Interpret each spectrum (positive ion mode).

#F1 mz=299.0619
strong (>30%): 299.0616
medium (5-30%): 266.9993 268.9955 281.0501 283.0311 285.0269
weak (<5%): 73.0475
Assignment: Likely metal adduct ion. RT 3.5 min.

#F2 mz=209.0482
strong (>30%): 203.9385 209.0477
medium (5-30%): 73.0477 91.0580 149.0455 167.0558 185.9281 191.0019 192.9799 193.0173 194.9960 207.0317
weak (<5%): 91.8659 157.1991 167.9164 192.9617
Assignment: Likely inorganic or metal-containing ion. A better scan would help confirm this. RT 3.5 min.

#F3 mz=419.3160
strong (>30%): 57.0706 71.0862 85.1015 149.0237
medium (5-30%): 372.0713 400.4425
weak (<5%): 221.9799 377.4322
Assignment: Low-mass fragments fit 85.1015 C6H13+, 71.0862 C5H11+. Formula: undetermined. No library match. RT 3.5 min.

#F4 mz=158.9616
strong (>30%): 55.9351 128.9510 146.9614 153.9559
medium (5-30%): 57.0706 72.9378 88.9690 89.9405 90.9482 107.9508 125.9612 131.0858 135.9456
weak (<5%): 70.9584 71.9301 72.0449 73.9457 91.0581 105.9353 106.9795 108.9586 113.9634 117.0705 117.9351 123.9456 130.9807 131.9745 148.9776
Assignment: Likely inorganic or metal-containing ion. RT 3.5 min.

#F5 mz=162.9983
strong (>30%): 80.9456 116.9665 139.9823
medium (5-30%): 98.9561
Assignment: Likely inorganic or metal-containing ion. RT 3.3 min.

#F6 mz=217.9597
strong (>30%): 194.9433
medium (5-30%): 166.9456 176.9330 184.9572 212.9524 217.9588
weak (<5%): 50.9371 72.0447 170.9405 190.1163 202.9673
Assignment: Likely inorganic or metal-containing ion. RT 3.5 min.

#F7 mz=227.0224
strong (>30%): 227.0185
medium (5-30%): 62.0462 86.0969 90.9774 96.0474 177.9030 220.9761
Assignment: Likely inorganic or metal-containing ion. RT 3.5 min.

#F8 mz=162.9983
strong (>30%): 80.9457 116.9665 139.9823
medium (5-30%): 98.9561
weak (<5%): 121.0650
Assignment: Likely inorganic or metal-containing ion. RT 3.4 min.

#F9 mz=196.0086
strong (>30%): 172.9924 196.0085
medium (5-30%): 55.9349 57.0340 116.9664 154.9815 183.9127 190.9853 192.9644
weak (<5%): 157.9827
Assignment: Likely inorganic or metal-containing ion. RT 3.3 min.

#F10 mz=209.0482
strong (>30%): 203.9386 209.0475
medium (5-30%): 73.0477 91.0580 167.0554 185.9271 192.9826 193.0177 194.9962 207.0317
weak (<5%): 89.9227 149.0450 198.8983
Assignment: Likely inorganic or metal-containing ion. A better scan would help confirm this. RT 3.3 min.

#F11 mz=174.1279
strong (>30%): 174.1278 [precursor]
medium (5-30%): 57.0705 [C4H9+] 89.9641 117.9585 118.0654 [C8H8N+] 132.0809 [C9H10N+] 145.0889 [C10H11N+•] 159.1043 [C11H13N+•]
weak (<5%): 71.9298 88.0217 90.9487 100.8545 107.9746 135.9699 144.0815 [C10H10N+] 158.0960 [C11H12N+]
Assignment: Tentatively 2,2,4-Trimethyl-1,2-dihydroquinoline, CC1=CC(C)(C)Nc2ccccc21 (C12H15N, [M+H]+). RT 3.3 min.
Ranked candidates for C12H15N [M+H]+: 2,2,4-Trimethyl-1,2-dihydroquinoline, CC1=CC(C)(C)Nc2ccccc21: 60%; 3-tert-butyl-1H-indole, CC(C)(C)c1c[nH]c2ccccc12: 6%; 2-tert-butyl-3H-indole, CC(C)(C)C1=Nc2ccccc2C1: 4%; other: 30%

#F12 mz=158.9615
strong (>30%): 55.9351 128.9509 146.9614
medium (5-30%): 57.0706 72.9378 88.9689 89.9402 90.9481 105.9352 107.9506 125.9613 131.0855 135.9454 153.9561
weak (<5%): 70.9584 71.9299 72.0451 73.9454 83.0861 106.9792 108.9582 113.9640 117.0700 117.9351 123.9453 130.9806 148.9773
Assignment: Likely inorganic or metal-containing ion. RT 3.4 min.

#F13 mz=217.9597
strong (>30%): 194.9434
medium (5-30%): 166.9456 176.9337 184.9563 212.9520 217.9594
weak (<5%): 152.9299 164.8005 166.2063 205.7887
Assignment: Likely inorganic or metal-containing ion. RT 3.4 min.

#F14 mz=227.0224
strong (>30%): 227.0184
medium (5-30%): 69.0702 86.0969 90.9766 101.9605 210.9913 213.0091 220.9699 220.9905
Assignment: Likely inorganic or metal-containing ion. A better scan would help confirm this. RT 3.4 min.

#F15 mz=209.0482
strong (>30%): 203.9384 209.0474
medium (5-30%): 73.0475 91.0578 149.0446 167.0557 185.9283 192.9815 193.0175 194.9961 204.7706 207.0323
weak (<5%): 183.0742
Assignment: Likely inorganic or metal-containing ion. RT 3.4 min.

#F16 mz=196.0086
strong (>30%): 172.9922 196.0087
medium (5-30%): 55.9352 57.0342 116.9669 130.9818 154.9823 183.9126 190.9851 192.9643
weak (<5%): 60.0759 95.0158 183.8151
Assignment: Likely inorganic or metal-containing ion. RT 3.4 min.

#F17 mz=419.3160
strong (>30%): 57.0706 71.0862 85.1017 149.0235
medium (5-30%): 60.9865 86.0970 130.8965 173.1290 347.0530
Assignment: Low-mass fragments fit 173.1290 C8H17N2O2+, 86.0970 C5H12N+, 85.1017 C6H13+, 71.0862 C5H11+. Formula: undetermined. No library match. RT 3.6 min.

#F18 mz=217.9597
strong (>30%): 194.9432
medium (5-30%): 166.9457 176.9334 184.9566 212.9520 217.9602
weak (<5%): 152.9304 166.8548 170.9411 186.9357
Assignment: Likely inorganic or metal-containing ion. RT 3.3 min.

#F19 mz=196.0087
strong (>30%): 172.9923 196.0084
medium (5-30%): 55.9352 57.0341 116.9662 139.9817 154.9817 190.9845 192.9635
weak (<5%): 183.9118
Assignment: Likely inorganic or metal-containing ion. RT 3.5 min.

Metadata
Species: Chlorogloeopsis fritschii PCC 6912
Instrument: Q Exactive HF
Setting: shaking flask culture
Material: cell pellet
Extract: 80% methanol
Title: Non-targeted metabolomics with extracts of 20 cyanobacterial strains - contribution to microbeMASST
Tags: Cyanobacteria, Non-targeted metabolomics
